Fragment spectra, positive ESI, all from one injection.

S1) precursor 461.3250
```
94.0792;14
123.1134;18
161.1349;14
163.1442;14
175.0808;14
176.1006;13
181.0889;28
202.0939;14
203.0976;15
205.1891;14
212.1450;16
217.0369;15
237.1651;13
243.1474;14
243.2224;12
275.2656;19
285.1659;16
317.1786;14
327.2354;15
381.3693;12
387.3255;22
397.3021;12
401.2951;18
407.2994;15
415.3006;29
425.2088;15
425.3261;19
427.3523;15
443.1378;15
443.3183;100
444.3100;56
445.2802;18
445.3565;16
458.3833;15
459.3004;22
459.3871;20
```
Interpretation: Tentative composition C28H45O5+. Some main peaks are unassigned, so the spectrum may be mixed. Retention 7.6 min.

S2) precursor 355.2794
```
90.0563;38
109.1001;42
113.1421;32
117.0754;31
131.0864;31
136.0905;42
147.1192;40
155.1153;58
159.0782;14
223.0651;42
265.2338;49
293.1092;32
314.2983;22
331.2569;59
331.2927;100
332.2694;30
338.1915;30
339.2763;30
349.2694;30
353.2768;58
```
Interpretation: Tentative composition C21H39O4+. A better scan would help confirm this. Retention 7.6 min.

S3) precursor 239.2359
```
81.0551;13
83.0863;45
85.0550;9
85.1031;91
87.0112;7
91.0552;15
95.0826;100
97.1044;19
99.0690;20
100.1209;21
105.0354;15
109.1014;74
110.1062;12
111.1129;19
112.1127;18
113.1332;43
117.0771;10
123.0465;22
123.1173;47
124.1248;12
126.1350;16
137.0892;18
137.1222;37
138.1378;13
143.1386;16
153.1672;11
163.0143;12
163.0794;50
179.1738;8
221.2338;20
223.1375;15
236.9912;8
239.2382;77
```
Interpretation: Tentative composition C16H31O+. Some main peaks are unassigned, so the spectrum may be mixed. Retention 7.6 min.

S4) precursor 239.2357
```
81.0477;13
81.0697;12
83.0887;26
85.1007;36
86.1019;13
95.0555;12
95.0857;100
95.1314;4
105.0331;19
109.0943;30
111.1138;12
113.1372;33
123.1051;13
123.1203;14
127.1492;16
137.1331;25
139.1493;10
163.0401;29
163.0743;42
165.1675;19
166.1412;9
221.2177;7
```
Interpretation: Tentative composition C16H31O+. Retention 7.6 min.

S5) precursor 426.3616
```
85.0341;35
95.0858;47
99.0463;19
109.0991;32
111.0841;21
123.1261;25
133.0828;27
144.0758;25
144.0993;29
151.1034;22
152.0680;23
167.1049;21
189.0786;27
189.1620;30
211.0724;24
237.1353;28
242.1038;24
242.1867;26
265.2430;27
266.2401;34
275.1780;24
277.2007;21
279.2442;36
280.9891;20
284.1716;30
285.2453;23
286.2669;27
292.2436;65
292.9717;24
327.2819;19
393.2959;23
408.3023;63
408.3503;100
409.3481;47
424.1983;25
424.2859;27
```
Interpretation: Tentative composition C25H48NO4+. A better scan would help confirm this. Some main peaks are unassigned, so the spectrum may be mixed. Retention 7.6 min.

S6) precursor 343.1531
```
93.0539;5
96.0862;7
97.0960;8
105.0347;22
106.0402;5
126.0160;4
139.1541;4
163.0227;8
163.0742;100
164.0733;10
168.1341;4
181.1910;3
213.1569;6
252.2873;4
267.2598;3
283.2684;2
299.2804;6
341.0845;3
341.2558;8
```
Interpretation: Tentatively Di(propylene glycol) dibenzoate, CC(COCC(C)OC(=O)c1ccccc1)OC(=O)c1ccccc1 (C20H22O5, [M+H]+). A better scan would help confirm this. Retention 7.7 min.
Assigned peaks: 163.0742 = C10H11O2+ loss of C10H12O3 | 105.0347 = C7H5O+ | 93.0539 = C3H9O3+
Ranked candidates for C20H22O5 [M+H]+: Di(propylene glycol) dibenzoate, CC(COCC(C)OC(=O)c1ccccc1)OC(=O)c1ccccc1: 56% | 2-(2-benzoyloxypropoxy)propyl benzoate, CC(COC(=O)c1ccccc1)OCC(C)OC(=O)c1ccccc1: 3% | something else: 41%

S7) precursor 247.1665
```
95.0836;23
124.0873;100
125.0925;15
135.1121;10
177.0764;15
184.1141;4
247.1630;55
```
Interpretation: The ion at 124.0873 would be the monomer if this is a proton-bound dimer. Tentative formulas, best first: C16H23O2+ (score 0.14, explains 36%). Retention 7.7 min.

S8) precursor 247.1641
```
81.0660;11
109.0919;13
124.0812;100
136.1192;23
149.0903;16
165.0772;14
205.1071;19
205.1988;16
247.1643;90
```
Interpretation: Tentative composition C12H19N6+. A better scan would help confirm this. Retention 7.7 min.

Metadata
Sample origin: Homo sapiens
Acquired on: maXis
Method: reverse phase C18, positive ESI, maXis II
Clinical group: deceased
Treatment: decomposition of donor body outdoors
Extract: 80% methanol
Material: skin swab
Data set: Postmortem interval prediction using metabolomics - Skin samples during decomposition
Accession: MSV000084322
